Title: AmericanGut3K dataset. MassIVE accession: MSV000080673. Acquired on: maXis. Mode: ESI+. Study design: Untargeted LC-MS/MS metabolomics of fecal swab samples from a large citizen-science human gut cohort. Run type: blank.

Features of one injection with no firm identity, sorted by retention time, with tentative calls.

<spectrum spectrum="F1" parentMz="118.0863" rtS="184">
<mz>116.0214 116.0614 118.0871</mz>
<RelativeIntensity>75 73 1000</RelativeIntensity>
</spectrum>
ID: Tentative composition C5H12NO2+.

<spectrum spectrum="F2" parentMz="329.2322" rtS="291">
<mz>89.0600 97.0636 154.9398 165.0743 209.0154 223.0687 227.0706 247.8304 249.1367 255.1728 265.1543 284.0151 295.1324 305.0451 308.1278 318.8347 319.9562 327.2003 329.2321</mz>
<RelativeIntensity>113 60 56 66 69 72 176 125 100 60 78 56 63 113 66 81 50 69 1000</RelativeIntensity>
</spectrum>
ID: Tentative composition C18H33O5+. This scan alone may not settle the call.

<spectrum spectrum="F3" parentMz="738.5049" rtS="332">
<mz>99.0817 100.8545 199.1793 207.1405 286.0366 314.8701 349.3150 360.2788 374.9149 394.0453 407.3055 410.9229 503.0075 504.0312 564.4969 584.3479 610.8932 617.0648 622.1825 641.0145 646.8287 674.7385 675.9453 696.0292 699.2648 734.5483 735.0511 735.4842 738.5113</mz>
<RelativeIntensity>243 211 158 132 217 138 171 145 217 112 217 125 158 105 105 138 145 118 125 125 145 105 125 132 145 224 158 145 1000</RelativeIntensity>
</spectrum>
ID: Tentative composition C41H73NO8P+. This scan alone may not settle the call.

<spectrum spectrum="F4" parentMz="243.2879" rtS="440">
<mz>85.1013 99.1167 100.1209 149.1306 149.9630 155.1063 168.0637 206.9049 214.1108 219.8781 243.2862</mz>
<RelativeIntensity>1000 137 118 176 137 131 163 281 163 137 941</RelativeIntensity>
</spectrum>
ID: Tentative composition C16H36N+. What was isolated is the M+1 isotope of that ion.

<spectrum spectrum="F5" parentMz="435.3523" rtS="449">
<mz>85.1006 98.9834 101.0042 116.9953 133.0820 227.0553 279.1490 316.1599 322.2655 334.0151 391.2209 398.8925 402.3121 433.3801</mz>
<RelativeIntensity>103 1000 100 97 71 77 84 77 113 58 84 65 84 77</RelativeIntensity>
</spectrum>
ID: Tentative composition C24H48N2NaO3+. This scan alone may not settle the call. (p = 0.66).
Assigned peaks: 85.1006 C6H13+
Candidates for C24H48N2O3 [M+Na]+, with the chance of each: 0.37 2-amino-6-(octadecanoylamino)hexanoic acid, CCCCCCCCCCCCCCCCCC(=O)NCCCCC(N)C(=O)O; 0.63 something else

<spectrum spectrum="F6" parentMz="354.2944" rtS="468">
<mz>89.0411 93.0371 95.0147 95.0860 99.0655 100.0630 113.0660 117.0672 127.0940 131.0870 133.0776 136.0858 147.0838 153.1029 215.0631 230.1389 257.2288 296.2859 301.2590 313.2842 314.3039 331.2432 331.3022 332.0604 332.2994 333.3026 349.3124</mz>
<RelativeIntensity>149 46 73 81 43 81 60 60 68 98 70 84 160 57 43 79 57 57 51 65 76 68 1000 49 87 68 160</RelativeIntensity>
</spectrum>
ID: Fragments with one fitting formula: 153.1029 C8H13N2O+, 136.0858 C7H10N3+, 95.0860 C7H11+.

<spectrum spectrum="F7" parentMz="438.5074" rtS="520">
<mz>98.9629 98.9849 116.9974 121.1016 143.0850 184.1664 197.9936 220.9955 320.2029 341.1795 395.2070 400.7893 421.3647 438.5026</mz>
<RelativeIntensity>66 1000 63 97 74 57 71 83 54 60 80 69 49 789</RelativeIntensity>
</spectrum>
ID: Fragments with one fitting formula: 143.0850 C11H11+, 121.1016 C9H13+.

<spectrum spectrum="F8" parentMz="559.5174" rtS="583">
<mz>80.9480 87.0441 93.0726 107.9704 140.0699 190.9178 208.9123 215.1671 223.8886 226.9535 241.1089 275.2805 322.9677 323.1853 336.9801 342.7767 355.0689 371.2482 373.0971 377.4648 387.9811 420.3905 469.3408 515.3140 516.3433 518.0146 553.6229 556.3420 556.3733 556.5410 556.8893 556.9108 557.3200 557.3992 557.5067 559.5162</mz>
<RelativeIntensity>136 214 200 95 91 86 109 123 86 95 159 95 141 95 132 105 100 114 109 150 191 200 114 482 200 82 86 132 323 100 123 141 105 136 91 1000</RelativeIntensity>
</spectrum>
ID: The ion is C34H68N2NaO2+. This ion alone may not settle the call.

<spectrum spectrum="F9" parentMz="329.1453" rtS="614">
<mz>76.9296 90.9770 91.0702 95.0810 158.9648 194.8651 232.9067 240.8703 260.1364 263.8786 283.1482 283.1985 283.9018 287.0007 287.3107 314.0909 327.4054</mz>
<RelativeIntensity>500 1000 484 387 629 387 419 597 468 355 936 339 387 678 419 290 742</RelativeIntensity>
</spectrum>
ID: Tentative composition C16H22N2NaO4+. This scan alone may not settle the call.

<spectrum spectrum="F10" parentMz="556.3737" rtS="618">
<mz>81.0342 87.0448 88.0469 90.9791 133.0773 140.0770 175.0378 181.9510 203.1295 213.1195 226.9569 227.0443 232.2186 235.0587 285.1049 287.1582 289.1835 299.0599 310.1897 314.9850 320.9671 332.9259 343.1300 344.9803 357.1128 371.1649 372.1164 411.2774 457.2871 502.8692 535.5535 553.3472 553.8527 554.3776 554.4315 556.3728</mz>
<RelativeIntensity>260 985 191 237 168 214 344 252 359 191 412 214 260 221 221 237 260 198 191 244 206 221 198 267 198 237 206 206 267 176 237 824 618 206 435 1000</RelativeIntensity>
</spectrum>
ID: Fragments with one fitting formula: 87.0448 C4H7O2+, 81.0342 C5H5O+.
